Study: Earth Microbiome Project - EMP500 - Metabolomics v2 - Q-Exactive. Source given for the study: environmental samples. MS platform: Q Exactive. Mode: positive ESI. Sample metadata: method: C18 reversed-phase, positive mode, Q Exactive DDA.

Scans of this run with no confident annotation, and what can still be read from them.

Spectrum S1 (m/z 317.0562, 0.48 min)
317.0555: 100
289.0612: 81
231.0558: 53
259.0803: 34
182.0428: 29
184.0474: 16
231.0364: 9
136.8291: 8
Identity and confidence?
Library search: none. Formula: undetermined. Precursor loses CO to 289.0612, C3H2O3 to 231.0558.

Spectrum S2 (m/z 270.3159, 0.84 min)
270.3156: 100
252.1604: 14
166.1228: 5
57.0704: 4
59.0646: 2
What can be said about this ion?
Tentative composition C18H40N+.

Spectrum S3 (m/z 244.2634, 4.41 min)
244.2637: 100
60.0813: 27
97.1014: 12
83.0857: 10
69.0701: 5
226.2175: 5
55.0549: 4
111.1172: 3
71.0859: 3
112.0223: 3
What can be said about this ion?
C15H34NO+; most likely C15H33NO as [M+H]+. No structure assigned.
Fragment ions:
- 244.2637 C15H34NO+ precursor
- 111.1172 C8H15+
- 97.1014 C7H13+
- 83.0857 C6H11+
- 71.0859 C5H11+
- 69.0701 C5H9+
- 60.0813 C3H10N+
- 55.0549 C4H7+

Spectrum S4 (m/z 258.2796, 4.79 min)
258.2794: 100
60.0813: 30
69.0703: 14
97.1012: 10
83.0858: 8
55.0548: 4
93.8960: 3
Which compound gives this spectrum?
C16H36NO+; most likely C16H35NO as [M+H]+. No structure assigned.
Fragment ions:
- 258.2794 C16H36NO+ precursor
- 97.1012 C7H13+
- 83.0858 C6H11+
- 69.0703 C5H9+
- 60.0813 C3H10N+
- 55.0548 C4H7+

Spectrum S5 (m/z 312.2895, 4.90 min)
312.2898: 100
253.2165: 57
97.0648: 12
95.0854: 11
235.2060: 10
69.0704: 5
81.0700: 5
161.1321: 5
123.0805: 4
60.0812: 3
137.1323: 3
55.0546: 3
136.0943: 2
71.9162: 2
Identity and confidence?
C19H38NO2+; most likely C19H38NO2 as [M]+. No structure assigned.
Fragment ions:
- 312.2898 C19H38NO2+ precursor
- 253.2165 C16H29O2+ loss of C3H9N
- 235.2060 C16H27O+ loss of C3H11NO
- 161.1321 C12H17+
- 137.1323 C10H17+
- 123.0805 C8H11O+
- 97.0648 C6H9O+
- 95.0854 C7H11+
- 81.0700 C6H9+
- 69.0704 C5H9+
- 60.0812 C3H10N+
- 55.0546 C4H7+

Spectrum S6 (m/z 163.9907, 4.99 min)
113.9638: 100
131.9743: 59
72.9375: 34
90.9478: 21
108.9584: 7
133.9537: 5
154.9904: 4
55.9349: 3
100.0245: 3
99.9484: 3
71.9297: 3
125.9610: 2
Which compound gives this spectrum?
Likely inorganic or metal-containing ion.

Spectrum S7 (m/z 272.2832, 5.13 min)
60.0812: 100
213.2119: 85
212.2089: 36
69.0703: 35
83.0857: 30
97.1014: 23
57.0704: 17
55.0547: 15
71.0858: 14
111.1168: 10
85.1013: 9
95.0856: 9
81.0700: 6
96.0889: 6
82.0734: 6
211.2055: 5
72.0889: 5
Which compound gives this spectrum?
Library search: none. Formula: undetermined. By mass alone: 71.0858 C5H11+, 69.0703 C5H9+, 60.0812 C3H10N+.

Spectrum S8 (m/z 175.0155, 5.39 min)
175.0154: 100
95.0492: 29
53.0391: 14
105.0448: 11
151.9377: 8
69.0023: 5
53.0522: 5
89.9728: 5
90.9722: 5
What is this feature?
[M+H]+ of C6H7O4P; best candidate, uncertain: Phenylphosphoric acid, O=P(O)(O)Oc1ccccc1. This spectrum alone may not be enough to confirm it.
Structure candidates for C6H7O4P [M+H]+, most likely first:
- Phenylphosphoric acid, O=P(O)(O)Oc1ccccc1 56%
- other 44%
Fragment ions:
- 175.0154 C6H8O4P+ precursor
- 95.0492 C6H7O+ loss of HPO3
- 53.0391 C4H5+

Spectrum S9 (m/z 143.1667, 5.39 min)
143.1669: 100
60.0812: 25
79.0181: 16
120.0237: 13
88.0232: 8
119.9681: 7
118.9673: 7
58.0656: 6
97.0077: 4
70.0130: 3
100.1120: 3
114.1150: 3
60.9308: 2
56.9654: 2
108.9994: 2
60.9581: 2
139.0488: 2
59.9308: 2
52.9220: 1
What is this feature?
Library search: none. Formula: undetermined. By mass alone: 100.1120 C6H14N+.

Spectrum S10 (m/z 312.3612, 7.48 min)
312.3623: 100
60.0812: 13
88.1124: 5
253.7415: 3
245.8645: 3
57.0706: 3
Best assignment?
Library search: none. Formula: undetermined. By mass alone: 88.1124 C5H14N+, 60.0812 C3H10N+.
